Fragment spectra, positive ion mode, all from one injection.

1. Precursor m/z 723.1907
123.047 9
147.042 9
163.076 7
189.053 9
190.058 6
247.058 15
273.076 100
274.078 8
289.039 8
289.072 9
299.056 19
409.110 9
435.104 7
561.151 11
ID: Ion formula probably C36H35O16+. (p = 0.54). It comes off at 3.1 min.
Peak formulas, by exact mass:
- m/z 163.076 C10H11O2+
- m/z 273.076 C15H13O5+
- m/z 289.039 C7H13O12+
- m/z 289.072 C15H13O6+
- m/z 299.056 C16H11O6+
- m/z 409.110 C26H17O5+
- m/z 435.104 C24H19O8+
- m/z 561.151 C34H25O8+ (C2H10O8 lost)

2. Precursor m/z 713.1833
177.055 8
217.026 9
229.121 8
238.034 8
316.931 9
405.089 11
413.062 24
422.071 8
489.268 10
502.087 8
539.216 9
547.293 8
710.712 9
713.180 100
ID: C36H34NaO14+; most likely C36H34O14 as [M+Na]+. No structure assigned. Another ion of the same compound would help confirm this. (p = 0.90). It comes off at 3.4 min.
Peak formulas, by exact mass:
- m/z 177.055 C10H9O3+
- m/z 413.062 C22H14NaO7+
- m/z 713.180 C36H34NaO14+ precursor

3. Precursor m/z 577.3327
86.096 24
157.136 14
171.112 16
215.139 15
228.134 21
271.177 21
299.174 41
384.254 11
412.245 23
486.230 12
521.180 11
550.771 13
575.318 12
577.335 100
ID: Ion formula probably C28H45N6O7+. This scan alone may not settle the call. (p = 0.64). It comes off at 3.2 min.
Ranked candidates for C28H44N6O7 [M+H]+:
- CCC(C)C(NC(=O)C(N)CCC(N)=O)C(=O)NCC(=O)NC(CC(C)C)C(=O)NC(Cc1ccccc1)C(=O)O, p=0.05
- CCC(C)C(N)C(=O)NC(C)C(=O)NC(CC(N)=O)C(=O)NC(CC(C)C)C(=O)NC(Cc1ccccc1)C(=O)O (in silico), p=0.03
- CCC(C)C(NC(=O)C(C)NC(=O)C(CC(C)C)NC(=O)C(N)CC(N)=O)C(=O)NC(Cc1ccccc1)C(=O)O (in silico), p=0.03
- other, p=0.89
Peak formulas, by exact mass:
- m/z 86.096 C5H12N+
- m/z 215.139 C10H19N2O3+
- m/z 228.134 C10H18N3O3+
- m/z 271.177 C12H23N4O3+
- m/z 384.254 C24H34NO3+ (C4H11N5O4 lost)
- m/z 412.245 C20H34N3O6+ (C8H11N3O lost)
- m/z 577.335 C28H45N6O7+ precursor

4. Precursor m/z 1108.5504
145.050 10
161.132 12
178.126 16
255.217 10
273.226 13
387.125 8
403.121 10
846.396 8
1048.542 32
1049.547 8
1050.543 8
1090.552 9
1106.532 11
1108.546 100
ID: Ion formula probably C52H86NO24+. This scan alone may not settle the call. (p = 0.73). It comes off at 3.2 min.
Peak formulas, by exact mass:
- m/z 145.050 C6H9O4+
- m/z 161.132 C12H17+
- m/z 846.396 C36H64NO21+
- m/z 1050.543 C50H84NO22+ (C2H2O2 lost)
- m/z 1090.552 C52H84NO23+ (H2O lost)
- m/z 1108.546 C52H86NO24+ precursor

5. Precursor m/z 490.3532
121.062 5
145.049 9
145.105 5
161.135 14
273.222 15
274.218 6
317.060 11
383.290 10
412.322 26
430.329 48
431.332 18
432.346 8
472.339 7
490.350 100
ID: Ion formula probably C29H48NO5+. (p = 0.83). It comes off at 3.2 min.
Peak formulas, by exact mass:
- m/z 145.049 C6H9O4+
- m/z 273.222 C19H29O+
- m/z 274.218 C18H28NO+
- m/z 412.322 C27H42NO2+ (C2H6O3 lost)
- m/z 430.329 C27H44NO3+ (C2H4O2 lost)
- m/z 432.346 C27H46NO3+ (C2H2O2 lost)
- m/z 472.339 C29H46NO4+ (H2O lost)
- m/z 490.350 C29H48NO5+ precursor

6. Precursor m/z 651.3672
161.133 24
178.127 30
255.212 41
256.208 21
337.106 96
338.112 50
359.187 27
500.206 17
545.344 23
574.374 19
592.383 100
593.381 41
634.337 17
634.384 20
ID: Small ions: 161.133 C12H17+. No formula scored well. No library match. It comes off at 3.2 min.

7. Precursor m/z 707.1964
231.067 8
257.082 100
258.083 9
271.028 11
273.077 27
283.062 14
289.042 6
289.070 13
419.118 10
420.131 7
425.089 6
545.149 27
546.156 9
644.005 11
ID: Ion formula probably C36H35O15+. This scan alone may not settle the call. (p = 0.75). It comes off at 3.2 min.
Peak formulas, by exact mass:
- m/z 257.082 C15H13O4+
- m/z 271.028 C7H11O11+
- m/z 273.077 C15H13O5+
- m/z 283.062 C16H11O5+
- m/z 289.042 C7H13O12+
- m/z 289.070 C15H13O6+
- m/z 419.118 C17H23O12+
- m/z 425.089 C22H17O9+

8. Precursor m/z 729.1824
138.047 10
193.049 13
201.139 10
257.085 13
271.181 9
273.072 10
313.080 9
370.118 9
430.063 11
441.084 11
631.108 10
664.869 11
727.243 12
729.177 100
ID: Ion formula probably C36H34NaO15+. Another ion of the same compound would help confirm this. It comes off at 3.3 min.

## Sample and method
Sample origin: Homo sapiens
MS platform: impact
Method: C18 reverse phase, ESI positive, Maxis Impact HD
Time: day 24
Extract: ethanol-water (9:1)
Clinical group: healthy
Material: feces
Project: Malawi Legume Study
